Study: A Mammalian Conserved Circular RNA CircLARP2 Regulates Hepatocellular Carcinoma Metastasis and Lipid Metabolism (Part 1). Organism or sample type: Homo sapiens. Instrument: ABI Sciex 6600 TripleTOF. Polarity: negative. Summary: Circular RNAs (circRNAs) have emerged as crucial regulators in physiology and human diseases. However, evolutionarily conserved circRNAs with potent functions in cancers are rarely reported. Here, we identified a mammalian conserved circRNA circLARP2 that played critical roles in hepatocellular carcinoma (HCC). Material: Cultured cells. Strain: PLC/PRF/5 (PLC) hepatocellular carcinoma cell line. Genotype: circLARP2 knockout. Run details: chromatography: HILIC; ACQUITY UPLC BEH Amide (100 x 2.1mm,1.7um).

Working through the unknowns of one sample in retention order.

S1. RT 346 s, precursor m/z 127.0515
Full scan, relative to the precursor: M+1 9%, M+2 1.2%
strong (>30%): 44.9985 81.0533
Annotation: Ion formula probably C5H7N2O2-. This scan alone may not settle the call.
Peak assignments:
  44.9985: CHO2-

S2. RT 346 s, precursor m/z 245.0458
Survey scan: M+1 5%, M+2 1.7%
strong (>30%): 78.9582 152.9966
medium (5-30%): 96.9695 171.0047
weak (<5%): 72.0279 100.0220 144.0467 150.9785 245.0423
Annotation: [M-H]- of C6H15O8P; best candidate, uncertain: glycero-3-phospho-(1'-glycerol), O=P(O)(OCC(O)CO)OCC(O)CO.
Candidates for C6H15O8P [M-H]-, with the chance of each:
  glycero-3-phospho-(1'-glycerol), O=P(O)(OCC(O)CO)OCC(O)CO 0.65
  bis(1,3-dihydroxypropan-2-yl) hydrogen phosphate, O=P(O)(OC(CO)CO)OC(CO)CO 0.10
  O=P(O)(OCC(O)CO)OC(CO)CO 0.04
  something else 0.21
Peak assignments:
  245.0423: C6H14O8P- (precursor)
  171.0047: C3H8O6P-
  152.9966: C3H6O5P-
  96.9695: H2O4P-
  78.9582: O3P-

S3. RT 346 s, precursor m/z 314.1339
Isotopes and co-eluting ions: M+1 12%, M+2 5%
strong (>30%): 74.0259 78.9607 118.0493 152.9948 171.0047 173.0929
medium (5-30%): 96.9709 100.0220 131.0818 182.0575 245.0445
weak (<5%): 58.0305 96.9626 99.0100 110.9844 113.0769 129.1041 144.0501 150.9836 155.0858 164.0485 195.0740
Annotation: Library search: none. No formula scored well. Small ions: 118.0493 C4H8NO3-, 74.0259 C2H4NO2-. Possible markers: 74.0259 (glycinate).

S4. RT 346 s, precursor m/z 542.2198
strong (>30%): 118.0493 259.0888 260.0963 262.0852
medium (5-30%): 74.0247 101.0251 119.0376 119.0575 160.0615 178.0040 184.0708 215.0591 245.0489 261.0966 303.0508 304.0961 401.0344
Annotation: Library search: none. No formula scored well. Small ions: 118.0493 C4H8NO3-, 74.0247 C2H4NO2-. The spectrum may be mixed.

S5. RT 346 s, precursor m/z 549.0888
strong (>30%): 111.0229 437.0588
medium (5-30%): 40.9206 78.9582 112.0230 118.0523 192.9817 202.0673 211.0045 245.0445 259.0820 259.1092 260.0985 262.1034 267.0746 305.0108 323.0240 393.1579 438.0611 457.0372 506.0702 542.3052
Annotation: Likely formula C18H23N4O14P ([M-H]-, ion C18H22N4O14P-). Class: Pyrimidine nucleotides.
Candidates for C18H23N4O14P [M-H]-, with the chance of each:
  Uridylyl-(3',5')-uridine, O=c1ccn(C2OC(COP(=O)(O)OC3C(CO)OC(n4ccc(=O)[nH]c4=O)C3O)C(O)C2O)c(=O)[nH]1 0.44
  O=c1ccn(C2OC(COP(=O)(O)OC3C(O)C(CO)OC3n3ccc(=O)[nH]c3=O)C(O)C2O)c(=O)[nH]1 0.16
  O=c1ccn(C2OC(COP(=O)(O)OCC3OC(n4ccc(=O)[nH]c4=O)C(O)C3O)C(O)C2O)c(=O)[nH]1 0.05
  something else 0.35
Peak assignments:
  78.9582: O3P-

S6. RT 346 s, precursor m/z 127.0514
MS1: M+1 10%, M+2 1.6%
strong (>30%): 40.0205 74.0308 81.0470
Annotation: Ion formula probably C5H7N2O2-.
Peak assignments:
  81.0470: C4H5N2-
  40.0205: C2H2N-

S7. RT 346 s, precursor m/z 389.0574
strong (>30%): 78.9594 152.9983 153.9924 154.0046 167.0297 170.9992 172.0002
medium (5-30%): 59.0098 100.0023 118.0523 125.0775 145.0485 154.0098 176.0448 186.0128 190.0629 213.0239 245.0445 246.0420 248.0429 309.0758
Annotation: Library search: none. No formula scored well. Precursor loses C6H8O6 to 213.0239. Small ions: 100.0023 C3H2NO3-.

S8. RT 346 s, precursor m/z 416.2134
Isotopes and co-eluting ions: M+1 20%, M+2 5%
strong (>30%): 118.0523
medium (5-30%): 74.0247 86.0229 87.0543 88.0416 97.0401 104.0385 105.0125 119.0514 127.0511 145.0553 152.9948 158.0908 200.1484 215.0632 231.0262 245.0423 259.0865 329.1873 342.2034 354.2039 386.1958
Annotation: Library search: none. No formula scored well. Small ions: 88.0416 C3H6NO2-, 86.0229 C3H4NO2-, 74.0247 C2H4NO2-. Possible markers: 74.0247 (glycinate).

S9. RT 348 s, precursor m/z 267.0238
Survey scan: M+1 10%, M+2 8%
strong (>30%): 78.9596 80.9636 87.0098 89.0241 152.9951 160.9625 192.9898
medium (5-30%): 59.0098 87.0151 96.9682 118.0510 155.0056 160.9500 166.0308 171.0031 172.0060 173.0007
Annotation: [M+Na-2H]- of C6H15O8P; best candidate, uncertain: glycero-3-phospho-(1'-glycerol), O=P(O)(OCC(O)CO)OCC(O)CO. This ion alone may not settle the call.
Peak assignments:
  173.0007: C6H6O4P-
  160.9625: C2H3NaO5P-
  160.9500: H2O8P-
  152.9951: C3H6O5P-
  96.9682: H2O4P-
  89.0241: C3H5O3-
  87.0098: C3H3O3-
  78.9596: O3P-

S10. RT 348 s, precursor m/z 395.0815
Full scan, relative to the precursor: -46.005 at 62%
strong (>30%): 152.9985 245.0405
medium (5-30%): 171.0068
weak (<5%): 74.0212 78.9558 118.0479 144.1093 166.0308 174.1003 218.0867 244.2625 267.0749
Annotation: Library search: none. Formula candidates: C19H15N4O4S- 0.11.

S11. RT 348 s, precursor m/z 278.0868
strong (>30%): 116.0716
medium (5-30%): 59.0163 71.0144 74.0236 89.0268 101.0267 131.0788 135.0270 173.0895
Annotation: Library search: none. Formula candidates: C14H16NO3S- 0.35. Small ions: 116.0716 C5H10NO2-, 74.0236 C2H4NO2-, 71.0144 C3H3O2-.

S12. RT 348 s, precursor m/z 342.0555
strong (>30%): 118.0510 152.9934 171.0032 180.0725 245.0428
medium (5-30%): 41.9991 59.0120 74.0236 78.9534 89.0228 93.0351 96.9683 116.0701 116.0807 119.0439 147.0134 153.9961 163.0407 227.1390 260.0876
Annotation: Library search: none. Formula candidates: C16H12N3O4S- 0.60. If right, neutral C16H13N3O4S, [M-H]-. Assuming C16H12N3O4S-: fragment formulas: 163.0407 C9H7O3-, 93.0351 C6H5O-, 74.0236 C2H4NO2-, 41.9991 CNO-.

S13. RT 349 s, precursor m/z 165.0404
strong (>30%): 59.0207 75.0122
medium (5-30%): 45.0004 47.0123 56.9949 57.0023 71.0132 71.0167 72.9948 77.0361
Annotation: Ion formula probably C5H9O6-. This scan alone may not settle the call. Much of the strong signal is not assigned to this ion.

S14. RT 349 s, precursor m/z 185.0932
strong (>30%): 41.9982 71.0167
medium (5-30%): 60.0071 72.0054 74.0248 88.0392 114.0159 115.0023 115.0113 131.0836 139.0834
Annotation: Ion formula probably C8H13N2O3-. This scan alone may not settle the call. Much of the strong signal is not assigned to this ion.

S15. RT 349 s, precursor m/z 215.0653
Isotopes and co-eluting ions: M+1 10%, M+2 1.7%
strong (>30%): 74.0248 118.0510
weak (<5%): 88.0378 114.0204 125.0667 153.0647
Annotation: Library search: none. Formula candidates: C8H11N2O5- 0.28. Small ions: 74.0248 C2H4NO2-. Possible markers: 74.0248 (glycinate).

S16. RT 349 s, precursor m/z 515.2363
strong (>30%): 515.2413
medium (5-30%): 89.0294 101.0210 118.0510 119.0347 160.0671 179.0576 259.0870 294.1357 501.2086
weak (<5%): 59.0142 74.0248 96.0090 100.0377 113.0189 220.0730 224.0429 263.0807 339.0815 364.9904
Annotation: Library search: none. No formula scored well. Small ions: 74.0248 C2H4NO2-, 59.0142 C2H3O2-. Possible markers: 74.0248 (glycinate). The spectrum may be mixed.

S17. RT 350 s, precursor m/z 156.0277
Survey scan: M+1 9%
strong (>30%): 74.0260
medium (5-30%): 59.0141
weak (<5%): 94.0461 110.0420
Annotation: Ion formula probably C4H7NNaO4-. This ion alone may not settle the call.
Peak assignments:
  74.0260: C2H4NO2-
  59.0141: C2H3O2-

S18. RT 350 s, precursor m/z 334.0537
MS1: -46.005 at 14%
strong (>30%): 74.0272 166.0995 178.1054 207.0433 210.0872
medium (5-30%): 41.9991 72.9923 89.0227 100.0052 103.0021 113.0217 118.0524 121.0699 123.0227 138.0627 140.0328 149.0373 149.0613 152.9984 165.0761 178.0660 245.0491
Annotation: Ion formula probably C9H13N5O7P-. This scan alone may not settle the call.
Peak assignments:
  166.0995: C8H12N3O-
  149.0373: C5H10O3P-
  123.0227: C3H8O3P-
  72.9923: C2HO3-
  41.9991: CNO-

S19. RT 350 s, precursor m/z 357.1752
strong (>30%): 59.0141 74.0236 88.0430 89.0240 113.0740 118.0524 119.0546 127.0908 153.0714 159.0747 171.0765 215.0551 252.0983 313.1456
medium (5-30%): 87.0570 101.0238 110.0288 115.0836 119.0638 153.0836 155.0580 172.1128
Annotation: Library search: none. No formula scored well. Small ions: 89.0240 C3H5O3-, 87.0570 C3H7N2O-, 74.0236 C2H4NO2-, 59.0141 C2H3O2-. Possible markers: 89.0240 (lactate), 74.0236 (glycinate).

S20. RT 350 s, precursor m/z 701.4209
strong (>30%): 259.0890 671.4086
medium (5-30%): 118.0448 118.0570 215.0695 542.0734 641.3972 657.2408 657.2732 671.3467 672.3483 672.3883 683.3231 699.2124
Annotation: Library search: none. No formula scored well. Precursor loses CH2O to 671.4086, C2H4O2 to 641.3972.

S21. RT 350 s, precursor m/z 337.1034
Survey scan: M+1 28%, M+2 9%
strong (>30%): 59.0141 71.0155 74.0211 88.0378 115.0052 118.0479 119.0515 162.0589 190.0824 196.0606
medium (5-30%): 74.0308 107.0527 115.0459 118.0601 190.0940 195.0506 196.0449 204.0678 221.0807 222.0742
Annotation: Ion formula probably C15H17N2O7-. This scan alone may not settle the call.

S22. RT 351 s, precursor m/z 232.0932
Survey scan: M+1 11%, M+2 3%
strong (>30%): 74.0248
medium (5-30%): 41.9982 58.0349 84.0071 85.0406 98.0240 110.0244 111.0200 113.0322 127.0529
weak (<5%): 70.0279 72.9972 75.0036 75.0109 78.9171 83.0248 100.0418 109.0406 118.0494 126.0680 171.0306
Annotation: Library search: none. Formula candidates: C8H14N3O5- 0.38. Small ions: 85.0406 C3H5N2O-, 74.0248 C2H4NO2-. Possible markers: 74.0248 (glycinate).
